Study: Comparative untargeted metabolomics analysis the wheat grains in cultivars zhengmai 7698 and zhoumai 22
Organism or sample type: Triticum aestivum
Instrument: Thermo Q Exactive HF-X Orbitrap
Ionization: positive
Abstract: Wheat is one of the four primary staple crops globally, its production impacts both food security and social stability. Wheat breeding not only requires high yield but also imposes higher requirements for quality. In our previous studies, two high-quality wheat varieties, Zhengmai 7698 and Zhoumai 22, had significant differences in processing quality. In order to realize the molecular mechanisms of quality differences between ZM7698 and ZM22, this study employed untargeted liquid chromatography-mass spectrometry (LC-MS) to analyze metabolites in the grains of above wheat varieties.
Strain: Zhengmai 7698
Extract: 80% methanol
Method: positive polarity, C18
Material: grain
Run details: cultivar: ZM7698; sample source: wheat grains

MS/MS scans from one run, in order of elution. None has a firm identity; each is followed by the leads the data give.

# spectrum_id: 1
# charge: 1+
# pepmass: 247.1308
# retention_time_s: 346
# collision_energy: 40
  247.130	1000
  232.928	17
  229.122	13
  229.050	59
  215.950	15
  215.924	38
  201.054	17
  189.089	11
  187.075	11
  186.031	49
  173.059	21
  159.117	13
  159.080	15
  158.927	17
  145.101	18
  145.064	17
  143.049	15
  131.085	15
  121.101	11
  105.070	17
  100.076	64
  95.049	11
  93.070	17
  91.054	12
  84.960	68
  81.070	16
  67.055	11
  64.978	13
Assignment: Best ion formula, uncertain: C13H20NaO3+. A better scan would help confirm this.

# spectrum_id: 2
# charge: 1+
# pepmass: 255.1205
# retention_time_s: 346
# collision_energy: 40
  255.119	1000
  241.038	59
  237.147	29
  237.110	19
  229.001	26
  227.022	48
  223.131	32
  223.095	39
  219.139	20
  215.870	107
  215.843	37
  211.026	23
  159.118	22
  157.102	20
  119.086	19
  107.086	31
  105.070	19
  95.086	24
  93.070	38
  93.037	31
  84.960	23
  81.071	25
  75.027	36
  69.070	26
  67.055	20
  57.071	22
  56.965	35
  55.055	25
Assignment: Precursor loses CH4O to 223.095. Fragments with one fitting formula: 157.102 C12H13+, 119.086 C9H11+, 105.070 C8H9+, 95.086 C7H11+, 93.070 C7H9+, 81.071 C6H9+, 69.070 C5H9+, 67.055 C5H7+, 57.071 C4H9+, 55.055 C4H7+. No confident formula. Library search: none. The spectrum may be mixed.

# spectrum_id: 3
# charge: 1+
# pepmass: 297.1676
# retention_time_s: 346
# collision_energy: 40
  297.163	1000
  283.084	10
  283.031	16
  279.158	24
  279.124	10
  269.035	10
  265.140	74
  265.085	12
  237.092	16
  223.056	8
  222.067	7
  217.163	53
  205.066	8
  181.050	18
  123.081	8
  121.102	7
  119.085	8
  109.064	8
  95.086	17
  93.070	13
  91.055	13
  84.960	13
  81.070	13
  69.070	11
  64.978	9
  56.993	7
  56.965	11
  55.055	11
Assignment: Precursor loses H2O to 279.158. Fragments with one fitting formula: 121.102 C9H13+, 119.085 C9H11+, 95.086 C7H11+, 93.070 C7H9+, 91.055 C7H7+, 81.070 C6H9+, 69.070 C5H9+, 55.055 C4H7+. Formula candidates: C12H29N2O2S2+ (score 0.41, explains 56%). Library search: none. The spectrum may be mixed.

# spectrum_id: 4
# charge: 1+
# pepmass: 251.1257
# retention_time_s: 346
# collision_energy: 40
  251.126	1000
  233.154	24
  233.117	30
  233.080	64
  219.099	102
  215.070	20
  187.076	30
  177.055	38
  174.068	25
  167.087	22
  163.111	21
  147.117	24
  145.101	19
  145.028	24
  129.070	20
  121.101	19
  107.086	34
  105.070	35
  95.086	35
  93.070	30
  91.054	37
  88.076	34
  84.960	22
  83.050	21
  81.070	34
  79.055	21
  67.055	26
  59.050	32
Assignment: Best ion formula, uncertain: C12H20NaO4+. This ion alone may not settle the call. Estimated probability 0.87. The spectrum may be mixed.
Assigned peaks: 59.050: C3H7O+ loss of C9H13NaO3; 67.055: C5H7+ loss of C7H13NaO4; 79.055: C6H7+ loss of C6H13NaO4; 81.070: C6H9+ loss of C6H11NaO4; 83.050: C5H7O+ loss of C7H13NaO3; 91.054: C7H7+ loss of C5H13NaO4; 93.070: C7H9+ loss of C5H11NaO4; 95.086: C7H11+ loss of C5H9NaO4; 105.070: C8H9+ loss of C4H11NaO4; 107.086: C8H11+ loss of C4H9NaO4; 121.101: C9H13+ loss of C3H7NaO4; 129.070: C10H9+ loss of C2H11NaO4; 145.101: C11H13+ loss of CH7NaO4; 147.117: C11H15+ loss of CH5NaO4; 163.111: C11H15O+ loss of CH5NaO3; 219.099: C11H16NaO3+ loss of CH4O; 251.126: precursor

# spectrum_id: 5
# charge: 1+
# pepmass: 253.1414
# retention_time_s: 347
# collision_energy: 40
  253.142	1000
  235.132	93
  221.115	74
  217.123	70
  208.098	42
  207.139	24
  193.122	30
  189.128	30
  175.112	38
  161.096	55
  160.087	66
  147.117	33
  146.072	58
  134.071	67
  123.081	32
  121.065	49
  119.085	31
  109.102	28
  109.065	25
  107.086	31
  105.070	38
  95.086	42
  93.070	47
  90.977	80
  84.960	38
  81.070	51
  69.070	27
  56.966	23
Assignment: C12H22NaO4+; most likely C12H22O4 as [M+Na]+. No structure assigned. A better scan would help confirm this. Estimated probability 0.90. The spectrum may be mixed.
Assigned peaks: 69.070: C5H9+ loss of C7H13NaO4; 81.070: C6H9+ loss of C6H13NaO4; 93.070: C7H9+ loss of C5H13NaO4; 95.086: C7H11+ loss of C5H11NaO4; 105.070: C8H9+ loss of C4H13NaO4; 107.086: C8H11+ loss of C4H11NaO4; 109.065: C7H9O+ loss of C5H13NaO3; 109.102: C8H13+ loss of C4H9NaO4; 119.085: C9H11+ loss of C3H11NaO4; 121.065: C8H9O+ loss of C4H13NaO3; 123.081: C8H11O+ loss of C4H11NaO3; 147.117: C11H15+ loss of CH7NaO4; 161.096: C11H13O+ loss of CH9NaO3; 175.112: C12H15O+ loss of H7NaO3; 193.122: C12H17O2+ loss of H5NaO2; 221.115: C11H18NaO3+ loss of CH4O; 235.132: C12H20NaO3+ loss of H2O; 253.142: precursor

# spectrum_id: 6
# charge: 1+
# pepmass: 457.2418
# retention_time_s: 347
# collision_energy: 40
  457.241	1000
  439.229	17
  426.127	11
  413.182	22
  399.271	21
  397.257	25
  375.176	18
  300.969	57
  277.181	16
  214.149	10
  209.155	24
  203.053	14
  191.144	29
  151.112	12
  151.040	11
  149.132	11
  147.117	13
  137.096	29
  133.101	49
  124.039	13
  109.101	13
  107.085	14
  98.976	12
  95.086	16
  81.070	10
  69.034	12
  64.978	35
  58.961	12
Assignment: Fragments with one fitting formula: 147.117 C11H15+, 133.101 C10H13+, 109.101 C8H13+, 107.085 C8H11+, 95.086 C7H11+, 81.070 C6H9+, 69.034 C4H5O+. No confident formula. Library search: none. The spectrum may be mixed.

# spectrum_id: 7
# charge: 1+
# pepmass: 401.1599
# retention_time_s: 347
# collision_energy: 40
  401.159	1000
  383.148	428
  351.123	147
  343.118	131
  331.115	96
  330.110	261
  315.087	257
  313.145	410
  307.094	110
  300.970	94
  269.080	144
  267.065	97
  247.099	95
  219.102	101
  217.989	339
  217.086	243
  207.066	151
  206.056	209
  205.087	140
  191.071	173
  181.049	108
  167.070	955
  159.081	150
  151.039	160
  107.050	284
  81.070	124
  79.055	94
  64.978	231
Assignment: [M+H-H2O]+ of C22H26O8; a weak lead is syringaresinol, COc1cc(C2OCC3C(c4cc(OC)c(O)c(OC)c4)OCC23)cc(OC)c1O or something close to it. Estimated probability 0.69. The spectrum may be mixed.
Assigned peaks: 79.055: C6H7+; 81.070: C6H9+; 107.050: C7H7O+; 151.039: C8H7O3+; 159.081: C11H11O+; 167.070: C9H11O3+; 181.049: C9H9O4+; 191.071: C11H11O3+; 205.087: C12H13O3+ loss of C10H12O4; 207.066: C11H11O4+ loss of C11H14O3; 217.086: C13H13O3+ loss of C9H12O4; 219.102: C13H15O3+ loss of C9H10O4; 267.065: C16H11O4+ loss of C6H14O3; 269.080: C16H13O4+ loss of C6H12O3; 313.145: C19H21O4+ loss of C3H4O3; 315.087: C17H15O6+ loss of C5H10O; 330.110: C18H18O6+•; 343.118: C19H19O6+ loss of C3H6O; 351.123: C21H19O5+ loss of CH6O2; 401.159: precursor
Chance of each structure for C22H26O8 [M+H-H2O]+: syringaresinol, COc1cc(C2OCC3C(c4cc(OC)c(O)c(OC)c4)OCC23)cc(OC)c1O 26%; none of these 74%

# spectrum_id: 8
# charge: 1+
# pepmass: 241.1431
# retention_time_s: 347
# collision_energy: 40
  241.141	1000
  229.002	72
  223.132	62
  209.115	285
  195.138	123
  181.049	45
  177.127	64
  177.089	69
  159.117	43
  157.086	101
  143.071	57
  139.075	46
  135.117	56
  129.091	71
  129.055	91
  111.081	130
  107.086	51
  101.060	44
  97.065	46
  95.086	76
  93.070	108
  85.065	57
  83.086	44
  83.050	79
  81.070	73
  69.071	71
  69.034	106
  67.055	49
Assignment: Precursor loses H2O to 223.132, CH2O2 to 195.138, CH2O2 + H2O to 177.127, C6H10O4 to 95.086. Fragments with one fitting formula: 143.071 C7H11O3+, 135.117 C10H15+, 111.081 C7H11O+, 107.086 C8H11+, 101.060 C5H9O2+, 97.065 C6H9O+, 95.086 C7H11+, 93.070 C7H9+, 85.065 C5H9O+, 83.086 C6H11+, 83.050 C5H7O+, 81.070 C6H9+, 69.071 C5H9+, 69.034 C4H5O+, 67.055 C5H7+. No confident formula. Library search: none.

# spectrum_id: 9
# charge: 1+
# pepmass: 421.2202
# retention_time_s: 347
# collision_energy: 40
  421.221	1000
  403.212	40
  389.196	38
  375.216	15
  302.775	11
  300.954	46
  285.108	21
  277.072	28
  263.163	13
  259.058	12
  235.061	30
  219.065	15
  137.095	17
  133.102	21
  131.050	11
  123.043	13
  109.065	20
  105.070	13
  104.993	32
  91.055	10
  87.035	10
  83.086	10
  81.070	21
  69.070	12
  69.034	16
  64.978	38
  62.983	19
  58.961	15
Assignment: Best ion formula, uncertain: C21H34NaO7+. This ion alone may not settle the call.

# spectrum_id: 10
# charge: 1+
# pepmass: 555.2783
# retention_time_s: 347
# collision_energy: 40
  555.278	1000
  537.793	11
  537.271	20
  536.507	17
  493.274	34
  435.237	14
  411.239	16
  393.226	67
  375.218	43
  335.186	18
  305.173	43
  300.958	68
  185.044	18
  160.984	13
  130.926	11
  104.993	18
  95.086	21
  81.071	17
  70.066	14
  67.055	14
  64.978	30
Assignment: Precursor loses H2O to 537.271, C6H10O5 to 393.226. Fragments with one fitting formula: 95.086 C7H11+, 70.066 C4H8N+, 67.055 C5H7+. No confident formula. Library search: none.

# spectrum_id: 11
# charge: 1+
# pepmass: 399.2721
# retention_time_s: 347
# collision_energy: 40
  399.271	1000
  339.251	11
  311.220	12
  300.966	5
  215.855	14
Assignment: Best ion formula, uncertain: C20H40NaO6+. Estimated probability 0.83.
Assigned peaks: 311.220: C16H32NaO4+ loss of C4H8O2; 339.251: C18H36NaO4+ loss of C2H4O2; 399.271: precursor

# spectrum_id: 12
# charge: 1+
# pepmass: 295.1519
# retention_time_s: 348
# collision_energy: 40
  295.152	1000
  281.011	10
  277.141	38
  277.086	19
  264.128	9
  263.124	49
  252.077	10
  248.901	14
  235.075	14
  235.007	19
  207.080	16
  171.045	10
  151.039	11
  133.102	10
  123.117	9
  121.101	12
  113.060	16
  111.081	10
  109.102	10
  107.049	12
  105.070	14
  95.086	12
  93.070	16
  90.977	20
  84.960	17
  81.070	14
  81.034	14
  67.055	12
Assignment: Best ion formula, uncertain: C14H24NaO5+. This ion alone may not settle the call.

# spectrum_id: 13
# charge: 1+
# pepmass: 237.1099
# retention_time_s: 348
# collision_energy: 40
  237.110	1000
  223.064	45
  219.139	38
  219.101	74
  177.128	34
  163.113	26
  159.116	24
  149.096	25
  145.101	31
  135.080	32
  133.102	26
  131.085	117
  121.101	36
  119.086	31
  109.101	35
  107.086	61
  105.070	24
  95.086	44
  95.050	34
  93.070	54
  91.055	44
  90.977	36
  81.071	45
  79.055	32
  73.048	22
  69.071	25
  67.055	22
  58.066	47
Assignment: C11H18NaO4+; most likely C11H18O4 as [M+Na]+. No structure assigned. A better scan would help confirm this. Estimated probability 0.81.
Assigned peaks: 67.055: C5H7+ loss of C6H11NaO4; 69.071: C5H9+ loss of C6H9NaO4; 79.055: C6H7+ loss of C5H11NaO4; 81.071: C6H9+ loss of C5H9NaO4; 91.055: C7H7+ loss of C4H11NaO4; 93.070: C7H9+ loss of C4H9NaO4; 95.050: C6H7O+ loss of C5H11NaO3; 95.086: C7H11+ loss of C4H7NaO4; 105.070: C8H9+ loss of C3H9NaO4; 107.086: C8H11+ loss of C3H7NaO4; 109.101: C8H13+ loss of C3H5NaO4; 119.086: C9H11+ loss of C2H7NaO4; 121.101: C9H13+ loss of C2H5NaO4; 131.085: C10H11+ loss of CH7NaO4; 133.102: C10H13+ loss of CH5NaO4; 135.080: C9H11O+ loss of C2H7NaO3; 145.101: C11H13+ loss of H5NaO4; 149.096: C10H13O+ loss of CH5NaO3; 163.113: C11H15O+ loss of H3NaO3; 237.110: precursor

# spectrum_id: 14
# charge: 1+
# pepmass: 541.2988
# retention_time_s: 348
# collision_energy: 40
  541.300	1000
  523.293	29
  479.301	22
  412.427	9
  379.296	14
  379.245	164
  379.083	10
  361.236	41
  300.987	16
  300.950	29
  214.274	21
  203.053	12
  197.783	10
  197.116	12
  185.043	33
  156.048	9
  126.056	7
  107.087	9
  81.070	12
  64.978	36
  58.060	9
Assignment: Precursor loses C6H10O5 to 379.245, C6H12O6 to 361.236. Fragments with one fitting formula: 81.070 C6H9+. No confident formula. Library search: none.

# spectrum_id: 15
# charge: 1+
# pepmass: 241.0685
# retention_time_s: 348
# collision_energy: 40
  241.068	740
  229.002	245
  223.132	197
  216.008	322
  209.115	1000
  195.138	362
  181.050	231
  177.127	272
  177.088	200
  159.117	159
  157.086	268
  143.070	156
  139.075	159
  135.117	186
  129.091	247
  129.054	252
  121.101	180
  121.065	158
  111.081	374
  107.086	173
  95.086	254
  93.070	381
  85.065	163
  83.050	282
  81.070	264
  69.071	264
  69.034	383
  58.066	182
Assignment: C9H14NaO6+; most likely C9H14O6 as [M+Na]+. No structure assigned. A better scan would help confirm this. Estimated probability 0.77. The spectrum may be mixed.
Assigned peaks: 69.034: C4H5O+ loss of C5H9NaO5; 69.071: C5H9+ loss of C4H5NaO6; 81.070: C6H9+ loss of C3H5NaO6; 83.050: C5H7O+ loss of C4H7NaO5; 85.065: C5H9O+ loss of C4H5NaO5; 93.070: C7H9+ loss of C2H5NaO6; 95.086: C7H11+ loss of C2H3NaO6; 111.081: C7H11O+ loss of C2H3NaO5; 121.065: C8H9O+ loss of CH5NaO5; 129.054: C6H9O3+ loss of C3H5NaO3; 129.091: C7H13O2+ loss of C2HNaO4; 139.075: C8H11O2+ loss of CH3NaO4; 143.070: C7H11O3+ loss of C2H3NaO3; 157.086: C8H13O3+ loss of CHNaO3; 181.050: C9H9O4+ loss of H5NaO2; 241.068: precursor

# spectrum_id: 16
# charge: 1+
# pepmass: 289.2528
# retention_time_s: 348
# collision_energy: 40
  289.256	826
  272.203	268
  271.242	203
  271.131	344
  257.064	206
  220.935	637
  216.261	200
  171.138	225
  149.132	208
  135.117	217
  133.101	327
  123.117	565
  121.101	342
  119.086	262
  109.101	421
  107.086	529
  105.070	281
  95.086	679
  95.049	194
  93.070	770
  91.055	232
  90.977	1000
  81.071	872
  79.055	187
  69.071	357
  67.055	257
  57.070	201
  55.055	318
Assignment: The ion is C20H33O+. Likely class: Prenol lipids. Estimated probability 1.00. The spectrum may be mixed.
Assigned peaks: 55.055: C4H7+; 57.070: C4H9+; 67.055: C5H7+; 69.071: C5H9+; 79.055: C6H7+; 81.071: C6H9+; 91.055: C7H7+ loss of C13H26O; 93.070: C7H9+ loss of C13H24O; 95.049: C6H7O+ loss of C14H26; 95.086: C7H11+ loss of C13H22O; 105.070: C8H9+ loss of C12H24O; 107.086: C8H11+ loss of C12H22O; 109.101: C8H13+ loss of C12H20O; 119.086: C9H11+ loss of C11H22O; 121.101: C9H13+ loss of C11H20O; 123.117: C9H15+ loss of C11H18O; 133.101: C10H13+ loss of C10H20O; 135.117: C10H15+ loss of C10H18O; 149.132: C11H17+ loss of C9H16O; 271.242: C20H31+ loss of H2O; 289.256: precursor

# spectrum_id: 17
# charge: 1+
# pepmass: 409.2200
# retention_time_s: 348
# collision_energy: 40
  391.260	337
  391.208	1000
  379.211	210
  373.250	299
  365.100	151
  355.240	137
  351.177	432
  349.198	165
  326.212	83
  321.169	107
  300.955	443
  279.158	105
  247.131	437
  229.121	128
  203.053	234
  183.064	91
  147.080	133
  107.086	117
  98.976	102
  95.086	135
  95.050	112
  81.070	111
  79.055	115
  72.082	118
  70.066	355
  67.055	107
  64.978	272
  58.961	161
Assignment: Fragments with one fitting formula: 107.086 C8H11+, 95.086 C7H11+, 95.050 C6H7O+, 81.070 C6H9+, 79.055 C6H7+, 72.082 C4H10N+, 70.066 C4H8N+, 67.055 C5H7+. No confident formula. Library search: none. The spectrum may be mixed.

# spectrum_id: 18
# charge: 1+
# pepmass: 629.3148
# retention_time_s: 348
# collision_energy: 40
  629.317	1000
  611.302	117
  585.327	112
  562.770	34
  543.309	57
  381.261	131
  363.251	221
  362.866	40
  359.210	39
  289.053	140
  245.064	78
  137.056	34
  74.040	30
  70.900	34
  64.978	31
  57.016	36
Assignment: C29H50NaO13+; most likely C29H50O13 as [M+Na]+. No structure assigned. Estimated probability 0.71.
Assigned peaks: 245.064: C8H14NaO7+; 289.053: C9H14NaO9+; 363.251: C20H36NaO4+; 381.261: C20H38NaO5+; 585.327: C28H50NaO11+ loss of CO2; 611.302: C29H48NaO12+ loss of H2O; 629.317: precursor

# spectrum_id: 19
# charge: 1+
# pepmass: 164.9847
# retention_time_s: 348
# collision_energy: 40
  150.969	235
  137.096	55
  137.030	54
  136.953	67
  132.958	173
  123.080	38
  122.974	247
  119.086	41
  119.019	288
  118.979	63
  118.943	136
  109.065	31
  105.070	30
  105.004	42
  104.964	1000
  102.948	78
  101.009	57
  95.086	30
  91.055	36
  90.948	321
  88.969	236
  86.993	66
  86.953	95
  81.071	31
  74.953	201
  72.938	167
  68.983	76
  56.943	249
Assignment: Reads as inorganic or metal-containing ion. Estimated probability 0.80.
